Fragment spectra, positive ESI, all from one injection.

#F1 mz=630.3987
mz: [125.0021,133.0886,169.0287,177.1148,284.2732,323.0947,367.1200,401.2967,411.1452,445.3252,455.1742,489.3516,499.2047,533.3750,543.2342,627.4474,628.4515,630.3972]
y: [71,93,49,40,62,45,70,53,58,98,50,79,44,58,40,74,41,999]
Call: Not annotated. RT 501 s.

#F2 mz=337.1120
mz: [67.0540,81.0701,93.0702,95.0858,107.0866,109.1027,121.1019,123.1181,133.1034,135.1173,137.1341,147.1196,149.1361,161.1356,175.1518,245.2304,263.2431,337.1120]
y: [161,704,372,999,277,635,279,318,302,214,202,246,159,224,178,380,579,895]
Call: Small ions: 137.1341 C10H17+, 123.1181 C9H15+, 121.1019 C9H13+, 109.1027 C8H13+, 107.0866 C8H11+. Ranked ion formulas (unconfirmed): C17H21O5S+ 0.40. RT 501 s.

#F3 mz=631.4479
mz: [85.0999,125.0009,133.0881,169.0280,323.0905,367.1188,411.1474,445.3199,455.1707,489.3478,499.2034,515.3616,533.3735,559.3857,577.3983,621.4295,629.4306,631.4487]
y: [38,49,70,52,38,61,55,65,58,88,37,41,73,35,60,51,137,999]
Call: Small ions: 85.0999 C6H13+. RT 504 s.

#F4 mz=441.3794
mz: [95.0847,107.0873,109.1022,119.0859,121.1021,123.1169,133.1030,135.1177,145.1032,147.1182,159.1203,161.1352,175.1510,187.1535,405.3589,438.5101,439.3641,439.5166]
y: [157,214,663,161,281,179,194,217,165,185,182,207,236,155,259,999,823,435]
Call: Tentative composition C30H49O2+. RT 506 s.

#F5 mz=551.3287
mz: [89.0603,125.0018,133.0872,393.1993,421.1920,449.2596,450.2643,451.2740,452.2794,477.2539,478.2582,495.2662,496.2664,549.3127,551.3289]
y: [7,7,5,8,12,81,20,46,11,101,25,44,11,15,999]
assignment: [null,null,null,"C24H26FN2O2+ (C9H18O2 lost)","C25H26FN2O3+ (C8H18O lost)",null,null,null,null,"C29H34FN2O3+ (C4H10O lost)",null,"C29H36FN2O4+ (C4H8 lost)",null,null,"precursor"]
Call: Ion C33H44FN2O4+, likely [M+H]+ of C33H43FN2O4; structure open. This scan alone may not settle the call. Confidence 0.71. RT 507 s.
Chance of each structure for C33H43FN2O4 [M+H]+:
- Cc1nc2c(cc(C3CCC(C)(C)CC3)n2C)c(-c2cc(F)c3c(c2C)CCCO3)c1C(OC(C)(C)C)C(=O)O: 27%
- none of these: 73%

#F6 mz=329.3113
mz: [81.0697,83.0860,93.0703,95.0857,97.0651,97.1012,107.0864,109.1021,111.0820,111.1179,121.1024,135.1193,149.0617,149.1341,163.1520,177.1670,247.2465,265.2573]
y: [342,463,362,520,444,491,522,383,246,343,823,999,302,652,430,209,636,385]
assignment: ["C6H9+","C6H11+","C7H9+","C7H11+","C6H9O+","C7H13+","C8H11+","C8H13+","C7H11O+","C8H15+","C9H13+",null,null,"C11H17+ (C9H24O3 lost)",null,null,null,null]
Call: Tentative composition C20H41O3+. Confidence 0.81. RT 510 s.

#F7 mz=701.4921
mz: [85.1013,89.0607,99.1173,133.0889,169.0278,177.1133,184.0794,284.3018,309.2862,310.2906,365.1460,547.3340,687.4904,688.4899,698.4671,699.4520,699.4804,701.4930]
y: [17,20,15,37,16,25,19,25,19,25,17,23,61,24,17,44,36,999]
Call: Small ions: 99.1173 C7H15+, 89.0607 C4H9O2+, 85.1013 C6H13+. Commonly read as 89.0607 (polyethylene glycol unit), though other structures fit. RT 511 s.

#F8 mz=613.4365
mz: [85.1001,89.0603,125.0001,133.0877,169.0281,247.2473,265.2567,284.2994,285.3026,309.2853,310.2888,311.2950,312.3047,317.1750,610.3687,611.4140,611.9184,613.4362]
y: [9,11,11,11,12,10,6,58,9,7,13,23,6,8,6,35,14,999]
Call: Tentative composition C32H62NaO9+. Another ion of the same compound would help confirm this. RT 511 s.

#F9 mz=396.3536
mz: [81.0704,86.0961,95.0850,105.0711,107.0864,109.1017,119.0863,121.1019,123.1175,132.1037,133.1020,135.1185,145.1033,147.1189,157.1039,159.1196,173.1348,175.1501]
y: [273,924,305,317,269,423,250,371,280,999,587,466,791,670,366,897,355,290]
assignment: ["C6H9+","C5H12N+","C7H11+","C8H9+","C8H11+","C8H13+","C9H11+","C9H13+","C9H15+","C6H14NO2+","C10H13+","C10H15+",null,null,null,null,"C13H17+","C13H19+"]
Call: Probably FA 18:1 amide of leucine, C24H45NO3, as [M+H]+. This scan alone may not settle the call. Confidence 0.75. RT 512 s.

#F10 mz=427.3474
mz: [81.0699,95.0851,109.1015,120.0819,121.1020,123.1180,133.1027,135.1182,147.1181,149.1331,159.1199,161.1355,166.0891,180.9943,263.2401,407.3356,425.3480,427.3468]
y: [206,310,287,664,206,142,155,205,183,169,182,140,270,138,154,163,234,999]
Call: Small ions: 149.1331 C11H17+, 135.1182 C10H15+, 123.1180 C9H15+, 121.1020 C9H13+. RT 512 s.

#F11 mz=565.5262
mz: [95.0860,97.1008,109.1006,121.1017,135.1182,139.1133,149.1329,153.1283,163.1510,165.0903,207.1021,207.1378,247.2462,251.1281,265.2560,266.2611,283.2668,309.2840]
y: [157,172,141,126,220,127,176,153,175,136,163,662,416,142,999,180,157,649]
assignment: ["C7H11+","C7H13+","C8H13+","C9H13+","C10H15+","C9H15O+","C11H17+","C10H17O+",null,"C10H13O2+",null,"C13H19O2+",null,null,"C18H33O+",null,"C18H35O2+",null]
Call: The ion is C36H69O4+. This scan alone may not settle the call. Confidence 0.96. RT 513 s.

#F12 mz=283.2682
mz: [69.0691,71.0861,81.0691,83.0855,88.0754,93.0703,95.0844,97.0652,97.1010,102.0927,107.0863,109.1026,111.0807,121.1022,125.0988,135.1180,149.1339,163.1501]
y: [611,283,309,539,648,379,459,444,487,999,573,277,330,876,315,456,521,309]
assignment: ["C5H9+","C5H11+","C6H9+","C6H11+",null,"C7H9+ (C11H26O2 lost)","C7H11+ (C11H24O2 lost)","C6H9O+ (C12H26O lost)","C7H13+ (C11H22O2 lost)",null,"C8H11+ (C10H24O2 lost)","C8H13+ (C10H22O2 lost)","C7H11O+ (C11H24O lost)","C9H13+ (C9H22O2 lost)",null,"C10H15+ (C8H20O2 lost)","C11H17+ (C7H18O2 lost)",null]
Call: The ion is C18H35O2+. Confidence 1.00. RT 514 s.

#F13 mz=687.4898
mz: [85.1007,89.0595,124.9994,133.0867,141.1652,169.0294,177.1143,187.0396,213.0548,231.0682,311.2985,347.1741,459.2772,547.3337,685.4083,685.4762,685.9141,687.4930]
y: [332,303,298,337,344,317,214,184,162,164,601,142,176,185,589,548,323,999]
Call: Small ions: 141.1652 C10H21+, 89.0595 C4H9O2+, 85.1007 C6H13+. Commonly read as 89.0595 (polyethylene glycol unit), though other structures fit. RT 515 s.

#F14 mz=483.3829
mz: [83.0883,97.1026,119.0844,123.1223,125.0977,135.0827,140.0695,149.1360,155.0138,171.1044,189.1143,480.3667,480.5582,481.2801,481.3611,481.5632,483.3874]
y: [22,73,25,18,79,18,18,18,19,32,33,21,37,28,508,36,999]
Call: The ion is C30H52NaO3+. This scan alone may not settle the call. RT 518 s.

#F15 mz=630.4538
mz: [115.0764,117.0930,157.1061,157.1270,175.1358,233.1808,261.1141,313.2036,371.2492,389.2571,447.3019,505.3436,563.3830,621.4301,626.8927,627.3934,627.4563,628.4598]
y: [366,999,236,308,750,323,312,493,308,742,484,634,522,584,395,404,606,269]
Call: Small ions: 117.0930 C6H13O2+. RT 519 s.

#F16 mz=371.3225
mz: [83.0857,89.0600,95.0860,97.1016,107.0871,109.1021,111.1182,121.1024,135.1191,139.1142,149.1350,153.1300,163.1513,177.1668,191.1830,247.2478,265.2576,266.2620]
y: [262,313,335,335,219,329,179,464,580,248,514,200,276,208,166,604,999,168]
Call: Small ions: 121.1024 C9H13+, 111.1182 C8H15+, 109.1021 C8H13+, 107.0871 C8H11+, 97.1016 C7H13+, 89.0600 C4H9O2+, 83.0857 C6H11+. Commonly read as 89.0600 (polyethylene glycol unit), though other structures fit. RT 519 s.

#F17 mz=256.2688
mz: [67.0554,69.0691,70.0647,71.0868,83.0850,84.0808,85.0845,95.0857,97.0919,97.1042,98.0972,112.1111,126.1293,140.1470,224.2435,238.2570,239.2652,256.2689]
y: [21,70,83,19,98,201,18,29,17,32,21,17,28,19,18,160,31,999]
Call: Losses from the precursor: H2O to 238.2570. RT 521 s.

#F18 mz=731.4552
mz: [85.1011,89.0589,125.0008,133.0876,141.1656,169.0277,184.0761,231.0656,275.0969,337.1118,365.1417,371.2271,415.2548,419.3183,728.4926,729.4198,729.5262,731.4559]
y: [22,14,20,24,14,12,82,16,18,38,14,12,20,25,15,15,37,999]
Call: Small ions: 141.1656 C10H21+, 89.0589 C4H9O2+, 85.1011 C6H13+. Commonly read as 89.0589 (polyethylene glycol unit), though other structures fit. RT 525 s.

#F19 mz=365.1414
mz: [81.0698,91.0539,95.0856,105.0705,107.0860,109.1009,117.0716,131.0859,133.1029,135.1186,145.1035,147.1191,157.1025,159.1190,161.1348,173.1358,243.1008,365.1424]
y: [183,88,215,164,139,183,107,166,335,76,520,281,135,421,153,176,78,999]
assignment: ["C6H9+","C7H7+","C7H11+","C8H9+","C8H11+","C8H13+","C9H9+","C10H11+","C10H13+","C10H15+",null,null,"C12H13+",null,null,null,"C15H15O3+ (C7H6O2 lost)","precursor"]
Call: Tentative composition C22H21O5+. Confidence 0.64. RT 527 s.

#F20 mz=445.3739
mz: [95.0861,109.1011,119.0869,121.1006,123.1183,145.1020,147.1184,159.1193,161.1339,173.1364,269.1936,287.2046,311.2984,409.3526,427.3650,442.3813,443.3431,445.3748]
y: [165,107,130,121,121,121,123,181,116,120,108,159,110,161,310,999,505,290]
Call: Tentative composition C29H49O3+. This scan alone may not settle the call. RT 528 s.

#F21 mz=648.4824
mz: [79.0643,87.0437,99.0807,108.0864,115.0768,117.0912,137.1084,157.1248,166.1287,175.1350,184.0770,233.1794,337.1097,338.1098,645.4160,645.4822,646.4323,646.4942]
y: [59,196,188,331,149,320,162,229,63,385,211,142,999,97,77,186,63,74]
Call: Small ions: 137.1084 C8H13N2+, 87.0437 C4H7O2+. RT 528 s.

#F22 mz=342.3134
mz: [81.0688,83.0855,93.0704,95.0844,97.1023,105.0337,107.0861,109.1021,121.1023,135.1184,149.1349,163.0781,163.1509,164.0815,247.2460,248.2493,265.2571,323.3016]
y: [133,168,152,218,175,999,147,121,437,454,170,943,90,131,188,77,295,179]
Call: Small ions: 135.1184 C10H15+, 121.1023 C9H13+, 109.1021 C8H13+, 97.1023 C7H13+, 83.0855 C6H11+. RT 529 s.

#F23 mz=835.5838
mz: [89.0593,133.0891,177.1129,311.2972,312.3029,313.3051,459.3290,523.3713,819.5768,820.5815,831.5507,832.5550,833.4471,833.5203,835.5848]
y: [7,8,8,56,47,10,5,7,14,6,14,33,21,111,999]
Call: Tentative composition C42H84NaO14+. Another ion of the same compound would help confirm this. RT 535 s.

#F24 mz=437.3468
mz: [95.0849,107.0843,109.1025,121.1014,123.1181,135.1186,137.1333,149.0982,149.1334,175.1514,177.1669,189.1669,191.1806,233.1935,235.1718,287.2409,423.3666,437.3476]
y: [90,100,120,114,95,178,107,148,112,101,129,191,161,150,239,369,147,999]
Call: Ranked ion formulas (unconfirmed): C27H49O2S+ 0.69. Under C27H49O2S+: fragment formulas: 287.2409 C17H35OS+, 233.1935 C13H29OS+, 191.1806 C14H23+, 189.1669 C11H25S+, 175.1514 C10H23S+, 149.1334 C11H17+, 149.0982 C7H17OS+, 137.1333 C10H17+, 135.1186 C10H15+, 123.1181 C9H15+, 121.1014 C9H13+, 109.1025 C8H13+, 107.0843 C8H11+, 95.0849 C7H11+. RT 537 s.

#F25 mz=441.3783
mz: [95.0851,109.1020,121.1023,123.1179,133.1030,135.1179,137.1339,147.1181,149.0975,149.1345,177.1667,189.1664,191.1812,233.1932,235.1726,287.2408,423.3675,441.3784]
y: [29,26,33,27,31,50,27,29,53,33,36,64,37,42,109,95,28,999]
assignment: ["C7H11+","C8H13+","C9H13+","C9H15+","C10H13+","C10H15+","C10H17+","C11H15+","C10H13O+","C11H17+",null,null,"C14H23+",null,null,null,"C30H47O+ (H2O lost)","precursor"]
Call: The ion is C30H49O2+. Confidence 1.00. RT 537 s.

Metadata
Sample origin: Homo sapiens
Acquired on: maXis
Preparation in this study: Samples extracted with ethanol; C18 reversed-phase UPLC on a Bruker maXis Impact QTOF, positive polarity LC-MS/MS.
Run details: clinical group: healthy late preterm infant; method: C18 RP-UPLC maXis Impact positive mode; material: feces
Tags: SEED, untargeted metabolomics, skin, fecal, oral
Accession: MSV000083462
